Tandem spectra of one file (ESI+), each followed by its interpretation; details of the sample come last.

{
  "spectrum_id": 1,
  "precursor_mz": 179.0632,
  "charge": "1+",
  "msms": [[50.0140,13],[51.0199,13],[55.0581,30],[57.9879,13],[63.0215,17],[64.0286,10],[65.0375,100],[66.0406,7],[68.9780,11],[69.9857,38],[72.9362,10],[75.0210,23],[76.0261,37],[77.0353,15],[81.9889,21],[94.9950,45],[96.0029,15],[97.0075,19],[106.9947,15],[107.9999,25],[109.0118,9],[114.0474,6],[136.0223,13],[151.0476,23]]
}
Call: [M+H]+ of C9H10N2S; best candidate, uncertain: N,N-dimethyl-1,3-benzothiazol-2-amine, CN(C)c1nc2ccccc2s1. RT = 1.3 min.
Structure candidates for C9H10N2S [M+H]+, most likely first: 0.56 N,N-dimethyl-1,3-benzothiazol-2-amine, CN(C)c1nc2ccccc2s1; 0.44 not listed
Peak assignments: 136.0223 = C7H6NS+; 109.0118 = C6H5S+; 94.9950 = C5H3S+; 68.9780 = C3HS+; 65.0375 = C5H5+; 63.0215 = C5H3+

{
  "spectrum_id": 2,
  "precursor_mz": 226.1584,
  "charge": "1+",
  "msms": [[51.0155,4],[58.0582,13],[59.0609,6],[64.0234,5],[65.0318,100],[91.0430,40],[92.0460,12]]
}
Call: Composition C16H20N+; not identified further. A better scan would help confirm this. Much of the strong signal is not assigned to this ion. RT = 1.3 min

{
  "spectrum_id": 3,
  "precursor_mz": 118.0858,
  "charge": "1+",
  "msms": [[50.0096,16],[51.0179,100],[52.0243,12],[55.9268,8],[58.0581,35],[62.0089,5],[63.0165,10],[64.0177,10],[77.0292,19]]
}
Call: Composition C5H12NO2+; not identified further. Much of the strong signal is not assigned to this ion. RT = 1.3 min

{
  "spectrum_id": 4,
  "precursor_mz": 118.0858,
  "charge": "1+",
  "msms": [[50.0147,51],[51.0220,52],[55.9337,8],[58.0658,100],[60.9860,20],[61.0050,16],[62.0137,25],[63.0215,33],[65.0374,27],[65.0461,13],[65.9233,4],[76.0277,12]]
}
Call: Best ion formula, uncertain: C5H12NO2+. RT = 1.3 min.
Peak assignments: 65.0374 = C5H5+; 58.0658 = C3H8N+; 51.0220 = C4H3+

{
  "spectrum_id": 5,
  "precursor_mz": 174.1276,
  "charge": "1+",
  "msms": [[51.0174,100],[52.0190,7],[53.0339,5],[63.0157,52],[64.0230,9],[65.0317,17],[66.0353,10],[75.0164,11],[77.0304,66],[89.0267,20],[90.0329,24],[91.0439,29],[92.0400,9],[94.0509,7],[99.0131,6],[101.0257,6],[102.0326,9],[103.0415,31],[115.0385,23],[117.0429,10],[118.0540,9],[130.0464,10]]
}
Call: Best ion formula, uncertain: C12H16N+. Much of the strong signal is not assigned to this ion. RT = 1.3 min

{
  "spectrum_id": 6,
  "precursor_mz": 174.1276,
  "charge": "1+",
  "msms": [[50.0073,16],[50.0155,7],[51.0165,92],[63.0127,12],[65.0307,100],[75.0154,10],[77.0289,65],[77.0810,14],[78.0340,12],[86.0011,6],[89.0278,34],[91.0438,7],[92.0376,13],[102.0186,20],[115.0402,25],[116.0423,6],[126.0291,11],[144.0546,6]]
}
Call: Best ion formula, uncertain: C12H16N+. Much of the strong signal is not assigned to this ion. RT = 1.4 min

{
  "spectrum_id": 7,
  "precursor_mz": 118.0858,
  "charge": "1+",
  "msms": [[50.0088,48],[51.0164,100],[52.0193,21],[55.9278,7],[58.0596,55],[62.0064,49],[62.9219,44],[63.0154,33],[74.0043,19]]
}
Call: Composition C5H12NO2+; not identified further. A better scan would help confirm this. Much of the strong signal is not assigned to this ion. RT = 1.4 min

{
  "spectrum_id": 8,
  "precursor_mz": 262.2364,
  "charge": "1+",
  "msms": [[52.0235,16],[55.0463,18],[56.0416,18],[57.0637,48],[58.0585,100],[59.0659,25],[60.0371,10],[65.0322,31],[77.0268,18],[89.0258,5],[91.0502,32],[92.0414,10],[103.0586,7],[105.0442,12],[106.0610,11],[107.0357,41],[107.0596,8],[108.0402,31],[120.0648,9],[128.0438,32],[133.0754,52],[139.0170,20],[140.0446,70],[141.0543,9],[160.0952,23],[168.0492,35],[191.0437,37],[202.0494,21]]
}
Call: Best ion formula, uncertain: C14H32NO3+. A better scan would help confirm this. Much of the strong signal is not assigned to this ion. RT = 1.4 min

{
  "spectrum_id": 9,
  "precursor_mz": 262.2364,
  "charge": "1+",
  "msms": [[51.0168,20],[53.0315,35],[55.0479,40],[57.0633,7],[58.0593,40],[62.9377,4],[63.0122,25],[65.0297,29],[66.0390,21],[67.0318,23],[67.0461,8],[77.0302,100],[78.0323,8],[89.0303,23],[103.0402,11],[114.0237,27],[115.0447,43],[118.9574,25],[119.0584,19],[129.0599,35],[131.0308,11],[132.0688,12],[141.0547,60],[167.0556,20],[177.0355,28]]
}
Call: Best ion formula, uncertain: C14H32NO3+. A better scan would help confirm this. Much of the strong signal is not assigned to this ion. RT = 1.4 min

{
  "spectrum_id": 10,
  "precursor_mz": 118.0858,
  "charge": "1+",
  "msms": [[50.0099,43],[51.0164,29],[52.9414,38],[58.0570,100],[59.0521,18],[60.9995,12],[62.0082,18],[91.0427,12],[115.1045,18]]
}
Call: Best ion formula, uncertain: C5H12NO2+. Much of the strong signal is not assigned to this ion. RT = 1.4 min

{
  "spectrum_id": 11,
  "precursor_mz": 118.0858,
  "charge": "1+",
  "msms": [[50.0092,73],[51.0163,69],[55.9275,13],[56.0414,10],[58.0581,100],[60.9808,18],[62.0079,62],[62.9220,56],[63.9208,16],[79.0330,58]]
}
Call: Best ion formula, uncertain: C5H12NO2+. Much of the strong signal is not assigned to this ion. RT = 1.4 min

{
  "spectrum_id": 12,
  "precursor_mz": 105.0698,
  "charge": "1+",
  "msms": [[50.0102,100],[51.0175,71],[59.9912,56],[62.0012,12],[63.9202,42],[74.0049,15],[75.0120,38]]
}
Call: Composition C8H9+; not identified further. A better scan would help confirm this. Much of the strong signal is not assigned to this ion. RT = 1.4 min

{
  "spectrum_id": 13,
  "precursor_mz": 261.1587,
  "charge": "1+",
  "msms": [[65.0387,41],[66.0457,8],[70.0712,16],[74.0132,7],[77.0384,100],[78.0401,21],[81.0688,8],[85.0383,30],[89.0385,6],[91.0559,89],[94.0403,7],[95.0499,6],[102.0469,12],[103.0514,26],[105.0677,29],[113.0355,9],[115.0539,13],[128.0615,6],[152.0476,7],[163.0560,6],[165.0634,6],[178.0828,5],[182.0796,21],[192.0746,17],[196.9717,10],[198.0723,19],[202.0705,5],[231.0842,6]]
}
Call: C15H21N2O2+; most likely C15H20N2O2 as [M+H]+. No structure assigned. A better scan would help confirm this. RT = 1.5 min.
Peak assignments: 115.0539 = C9H7+; 113.0355 = C4H5N2O2+; 103.0514 = C3H7N2O2+; 95.0499 = C6H7O+; 89.0385 = C7H5+; 85.0383 = C3H5N2O+; 81.0688 = C6H9+; 77.0384 = C6H5+; 65.0387 = C5H5+

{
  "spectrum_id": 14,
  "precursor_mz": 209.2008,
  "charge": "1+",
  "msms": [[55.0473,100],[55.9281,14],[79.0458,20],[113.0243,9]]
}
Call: Best ion formula, uncertain: C13H25N2+. A better scan would help confirm this. Much of the strong signal is not assigned to this ion. RT = 1.5 min

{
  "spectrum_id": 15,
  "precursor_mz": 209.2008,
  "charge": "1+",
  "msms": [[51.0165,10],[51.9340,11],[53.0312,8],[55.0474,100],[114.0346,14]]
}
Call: Best ion formula, uncertain: C13H25N2+. A better scan would help confirm this. Much of the strong signal is not assigned to this ion. RT = 1.5 min

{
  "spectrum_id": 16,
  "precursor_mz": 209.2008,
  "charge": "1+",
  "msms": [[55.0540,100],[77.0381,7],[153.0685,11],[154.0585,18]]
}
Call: C13H25N2+; most likely C13H24N2 as [M+H]+. No structure assigned. RT = 1.5 min.
Peak assignments: 77.0381 = C6H5+; 55.0540 = C4H7+

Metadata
Organism or sample type: Antarctic bacteria
MS platform: Agilent QTOF
Study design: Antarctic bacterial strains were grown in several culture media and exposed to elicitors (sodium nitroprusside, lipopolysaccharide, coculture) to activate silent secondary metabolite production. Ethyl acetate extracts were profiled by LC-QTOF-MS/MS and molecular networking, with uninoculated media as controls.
Medium: ES
Project: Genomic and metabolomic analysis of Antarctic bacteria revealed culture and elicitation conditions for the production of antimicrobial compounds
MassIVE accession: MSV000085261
